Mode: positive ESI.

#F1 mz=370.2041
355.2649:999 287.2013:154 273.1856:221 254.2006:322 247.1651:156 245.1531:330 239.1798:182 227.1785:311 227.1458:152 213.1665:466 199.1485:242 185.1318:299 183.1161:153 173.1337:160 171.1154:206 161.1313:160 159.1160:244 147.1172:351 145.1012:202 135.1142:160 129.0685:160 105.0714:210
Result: Low-mass fragments fit 159.1160 C12H15+, 147.1172 C11H15+, 145.1012 C11H13+. It comes off at 252 s.

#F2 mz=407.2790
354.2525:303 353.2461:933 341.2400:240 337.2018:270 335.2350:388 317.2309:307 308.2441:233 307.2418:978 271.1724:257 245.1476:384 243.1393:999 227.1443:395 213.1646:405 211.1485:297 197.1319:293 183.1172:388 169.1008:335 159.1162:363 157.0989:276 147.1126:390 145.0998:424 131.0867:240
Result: [M+H]+ of C24H38O5; best candidate, uncertain: 3-alpha-7-beta-12-keto, CC(CCC(=O)O)C1CCC2C3C(O)CC4CC(O)CCC4(C)C3CC(=O)C12C. It comes off at 226 s.

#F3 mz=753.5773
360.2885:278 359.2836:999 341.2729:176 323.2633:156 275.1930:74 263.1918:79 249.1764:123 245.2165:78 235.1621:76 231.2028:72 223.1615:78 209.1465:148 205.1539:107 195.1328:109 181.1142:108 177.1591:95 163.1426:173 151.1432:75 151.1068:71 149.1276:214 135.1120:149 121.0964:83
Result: Low-mass fragments fit 163.1426 C7H19N2O2+, 151.1068 C5H15N2O3+, 149.1276 C6H17N2O2+, 135.1120 C5H15N2O2+, 121.0964 C4H13N2O2+. It comes off at 433 s.

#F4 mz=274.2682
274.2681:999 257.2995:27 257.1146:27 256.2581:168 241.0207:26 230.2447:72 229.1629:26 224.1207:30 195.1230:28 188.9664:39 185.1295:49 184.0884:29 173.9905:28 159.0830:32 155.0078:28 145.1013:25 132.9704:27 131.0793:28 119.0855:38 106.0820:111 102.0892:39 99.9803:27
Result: Neutral losses: H2O to 256.2581. It comes off at 247 s.

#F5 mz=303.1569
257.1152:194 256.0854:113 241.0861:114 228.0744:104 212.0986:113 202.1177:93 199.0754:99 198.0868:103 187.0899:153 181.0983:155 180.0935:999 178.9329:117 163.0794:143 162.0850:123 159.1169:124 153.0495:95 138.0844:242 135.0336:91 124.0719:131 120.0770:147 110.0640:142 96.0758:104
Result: Neutral losses: C2H6O to 257.1152. Low-mass fragments fit 159.1169 C12H15+. It comes off at 177 s.

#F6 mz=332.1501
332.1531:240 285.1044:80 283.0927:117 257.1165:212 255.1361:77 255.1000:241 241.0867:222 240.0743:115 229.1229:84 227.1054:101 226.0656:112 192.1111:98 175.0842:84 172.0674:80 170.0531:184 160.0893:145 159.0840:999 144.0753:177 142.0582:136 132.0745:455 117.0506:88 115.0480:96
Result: Neutral losses: C2H5NO2 to 257.1165, C3H9NO2 to 241.0867. Low-mass fragments fit 144.0753 C5H10N3O2+. It comes off at 177 s.

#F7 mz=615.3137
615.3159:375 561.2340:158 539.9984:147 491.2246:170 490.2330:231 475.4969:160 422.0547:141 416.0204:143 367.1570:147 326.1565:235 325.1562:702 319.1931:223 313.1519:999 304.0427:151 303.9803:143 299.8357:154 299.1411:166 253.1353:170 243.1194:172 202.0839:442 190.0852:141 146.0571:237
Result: Best ion formula, uncertain: C33H44N4NaO6+. Confidence 0.58. It comes off at 267 s.
Peak formulas, by exact mass: m/z 146.0571 C7H9NNaO+; m/z 190.0852 C11H12NO2+; m/z 202.0839 C10H13NNaO2+; m/z 367.1570 C14H24N4NaO6+; m/z 615.3159 C33H44N4NaO6+ precursor
Possible structures for C33H44N4O6 [M+Na]+ (probability): Urobilinogen, CCC1=C(C)C(Cc2[nH]c(Cc3[nH]c(CC4NC(=O)C(C)=C4CC)c(C)c3CCC(=O)O)c(CCC(=O)O)c2C)NC1=O: 0.47; other: 0.53

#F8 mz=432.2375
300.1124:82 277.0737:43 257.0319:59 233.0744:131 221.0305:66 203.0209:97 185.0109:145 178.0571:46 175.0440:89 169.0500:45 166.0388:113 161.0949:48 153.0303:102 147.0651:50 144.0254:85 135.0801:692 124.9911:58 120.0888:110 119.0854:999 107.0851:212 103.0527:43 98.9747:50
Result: Best ion formula, uncertain: C24H34NO6+. Confidence 0.86. It comes off at 304 s.
Peak formulas, by exact mass: m/z 103.0527 C8H7+; m/z 107.0851 C8H11+; m/z 119.0854 C9H11+; m/z 135.0801 C9H11O+; m/z 147.0651 C6H11O4+; m/z 161.0949 C11H13O+; m/z 169.0500 C8H9O4+

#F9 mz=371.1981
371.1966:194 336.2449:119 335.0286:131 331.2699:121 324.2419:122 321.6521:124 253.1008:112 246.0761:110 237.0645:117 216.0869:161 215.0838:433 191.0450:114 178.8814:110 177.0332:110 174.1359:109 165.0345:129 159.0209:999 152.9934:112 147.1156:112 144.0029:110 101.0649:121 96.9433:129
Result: Best ion formula, uncertain: C20H32ClO4+. It comes off at 410 s.

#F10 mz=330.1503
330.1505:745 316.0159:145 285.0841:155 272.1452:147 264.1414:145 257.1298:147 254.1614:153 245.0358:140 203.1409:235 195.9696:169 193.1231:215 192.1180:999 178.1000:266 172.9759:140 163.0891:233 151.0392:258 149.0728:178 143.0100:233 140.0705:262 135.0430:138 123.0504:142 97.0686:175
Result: [M+H]+ of C19H20FNO3; best candidate, uncertain: Paroxetine, Fc1ccc(C2CCNCC2COc2ccc3c(c2)OCO3)cc1. It comes off at 197 s.

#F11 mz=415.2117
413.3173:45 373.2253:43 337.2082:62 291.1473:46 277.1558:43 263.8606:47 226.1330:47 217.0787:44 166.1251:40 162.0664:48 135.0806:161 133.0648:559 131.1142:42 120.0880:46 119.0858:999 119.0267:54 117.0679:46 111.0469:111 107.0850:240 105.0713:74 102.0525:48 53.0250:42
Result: C24H31O6+; most likely C24H30O6 as [M+H]+. No structure assigned. Confidence 0.77. It comes off at 368 s.
Peak formulas, by exact mass: m/z 107.0850 C8H11+; m/z 119.0858 C9H11+; m/z 133.0648 C9H9O+; m/z 135.0806 C9H11O+; m/z 277.1558 C20H21O+
Possible structures for C24H30O6 [M+H]+ (probability): Dimethyldibenzylidene sorbitol, Cc1ccc(C2OC3COC(c4ccc(C)c(C)c4)OC3C(C(O)CO)O2)cc1C: 0.16; CCc1ccc(C2OC3COC(c4ccc(CC)cc4)OC3C(C(O)CO)O2)cc1: 0.08; other: 0.76

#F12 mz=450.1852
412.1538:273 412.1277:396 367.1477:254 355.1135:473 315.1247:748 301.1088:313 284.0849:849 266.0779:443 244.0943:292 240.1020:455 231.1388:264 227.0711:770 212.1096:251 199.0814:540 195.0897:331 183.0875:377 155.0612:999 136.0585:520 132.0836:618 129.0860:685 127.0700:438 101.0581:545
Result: Unassigned. It comes off at 146 s.

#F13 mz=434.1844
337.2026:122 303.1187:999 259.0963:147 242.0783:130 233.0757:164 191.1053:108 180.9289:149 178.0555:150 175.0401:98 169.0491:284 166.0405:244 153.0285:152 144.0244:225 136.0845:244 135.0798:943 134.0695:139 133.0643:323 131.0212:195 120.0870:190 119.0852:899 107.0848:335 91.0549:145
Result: Best ion formula, uncertain: C23H25ClN7+. Confidence 0.58. It comes off at 300 s.
Peak formulas, by exact mass: m/z 91.0549 C7H7+; m/z 107.0848 C8H11+; m/z 119.0852 C9H11+; m/z 169.0491 C9H5N4+; m/z 191.1053 C7H16ClN4+; m/z 259.0963 C16H11N4+

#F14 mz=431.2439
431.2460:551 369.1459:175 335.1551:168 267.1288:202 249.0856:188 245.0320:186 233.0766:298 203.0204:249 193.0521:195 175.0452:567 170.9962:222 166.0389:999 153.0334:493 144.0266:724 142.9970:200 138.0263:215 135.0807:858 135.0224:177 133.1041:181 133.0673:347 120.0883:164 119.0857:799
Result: Low-mass fragments fit 142.9970 C5H3O5+, 135.0807 C9H11O+, 119.0857 C9H11+. It comes off at 346 s.

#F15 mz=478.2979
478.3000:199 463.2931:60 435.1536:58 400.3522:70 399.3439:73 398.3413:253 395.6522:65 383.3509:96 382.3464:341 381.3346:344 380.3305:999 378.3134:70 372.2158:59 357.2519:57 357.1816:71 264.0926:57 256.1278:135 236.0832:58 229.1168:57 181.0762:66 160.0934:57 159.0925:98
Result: Neutral losses: SO3 to 398.3413. It comes off at 199 s.

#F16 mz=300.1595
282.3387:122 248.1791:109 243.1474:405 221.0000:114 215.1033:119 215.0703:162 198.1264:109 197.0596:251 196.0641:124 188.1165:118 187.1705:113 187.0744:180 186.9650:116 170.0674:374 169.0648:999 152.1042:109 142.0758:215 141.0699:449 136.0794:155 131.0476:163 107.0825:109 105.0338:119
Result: C18H22NO3+; most likely C18H21NO3 as [M+H]+. No structure assigned. Confidence 0.82. It comes off at 222 s.
Peak formulas, by exact mass: m/z 105.0338 C7H5O+; m/z 131.0476 C9H7O+; m/z 141.0699 C11H9+; m/z 169.0648 C12H9O+; m/z 187.0744 C12H11O2+; m/z 197.0596 C13H9O2+; m/z 198.1264 C14H16N+; m/z 215.0703 C13H11O3+
Possible structures for C18H21NO3 [M+H]+ (probability): Codeine, COc1ccc2c3c1OC1C(O)C=CC4C(C2)N(C)CCC341: 0.12; other: 0.88

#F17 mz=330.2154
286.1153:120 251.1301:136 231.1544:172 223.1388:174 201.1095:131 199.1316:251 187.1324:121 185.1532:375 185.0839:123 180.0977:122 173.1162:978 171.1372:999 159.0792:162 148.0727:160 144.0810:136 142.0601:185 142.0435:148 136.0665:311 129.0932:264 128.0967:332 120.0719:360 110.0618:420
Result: Low-mass fragments fit 144.0810 C10H10N+, 142.0601 C5H8N3O2+. It comes off at 150 s.

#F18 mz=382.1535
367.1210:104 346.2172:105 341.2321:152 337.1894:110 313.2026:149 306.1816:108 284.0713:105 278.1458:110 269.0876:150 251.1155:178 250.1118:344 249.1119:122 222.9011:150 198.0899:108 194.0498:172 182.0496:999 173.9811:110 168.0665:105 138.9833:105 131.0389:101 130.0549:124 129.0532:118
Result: C16H24N5O4S+; most likely C16H23N5O4S as [M+H]+. No structure assigned. Confidence 0.76. It comes off at 204 s.
Peak formulas, by exact mass: m/z 182.0496 C6H8N5S+; m/z 194.0498 C7H8N5S+; m/z 250.1118 C11H16N5S+; m/z 251.1155 C8H19N4O3S+; m/z 278.1458 C15H22N2OS+•; m/z 284.0713 C14H12N4OS+•; m/z 306.1816 C16H24N3O3+
Possible structures for C16H23N5O4S [M+H]+ (probability): CSc1nc(NCC=C(C)C)c2ncn(C3OC(CO)C(O)C3O)c2n1: 0.44; C=C(C)CCNc1nc(SC)nc2c1ncn2C1OC(CO)C(O)C1O: 0.06; CSc1nc2c(NCC=C(C)C)ncnc2n1C1OC(CO)C(O)C1O: 0.04; other: 0.46

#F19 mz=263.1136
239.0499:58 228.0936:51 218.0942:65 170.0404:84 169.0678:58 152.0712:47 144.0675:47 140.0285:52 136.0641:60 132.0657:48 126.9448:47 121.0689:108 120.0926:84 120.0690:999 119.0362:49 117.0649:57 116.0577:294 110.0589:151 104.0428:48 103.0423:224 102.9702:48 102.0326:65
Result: Low-mass fragments fit 117.0649 C4H9N2O2+. Ranked ion formulas (unconfirmed): C12H15N4O3+ 0.36. It comes off at 145 s.

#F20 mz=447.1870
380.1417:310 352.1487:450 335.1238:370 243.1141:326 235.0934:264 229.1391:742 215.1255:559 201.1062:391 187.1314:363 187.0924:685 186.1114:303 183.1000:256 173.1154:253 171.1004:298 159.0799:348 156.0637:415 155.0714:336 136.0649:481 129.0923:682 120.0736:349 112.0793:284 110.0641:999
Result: No annotation. It comes off at 150 s.

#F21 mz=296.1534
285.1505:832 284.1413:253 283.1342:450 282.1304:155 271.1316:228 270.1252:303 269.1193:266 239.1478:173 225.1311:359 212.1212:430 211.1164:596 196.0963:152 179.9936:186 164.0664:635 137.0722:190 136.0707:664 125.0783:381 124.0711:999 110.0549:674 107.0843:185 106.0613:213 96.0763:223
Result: Not annotated. It comes off at 183 s.

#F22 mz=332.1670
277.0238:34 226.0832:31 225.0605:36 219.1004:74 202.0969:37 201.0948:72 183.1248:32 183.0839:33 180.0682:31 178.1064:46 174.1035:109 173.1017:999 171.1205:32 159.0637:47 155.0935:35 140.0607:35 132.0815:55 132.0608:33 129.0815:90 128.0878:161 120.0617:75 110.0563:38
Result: Low-mass fragments fit 173.1017 C6H13N4O2+, 132.0815 C9H10N+. It comes off at 154 s.

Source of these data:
Organism or sample type: Homo sapiens
Instrument: maXis
Preparation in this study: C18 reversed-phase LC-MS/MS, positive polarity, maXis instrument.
Sample metadata: clinical group: inflammatory bowel disease; material: stool; method: C18 LC-MS/MS, positive mode, maXis
Study: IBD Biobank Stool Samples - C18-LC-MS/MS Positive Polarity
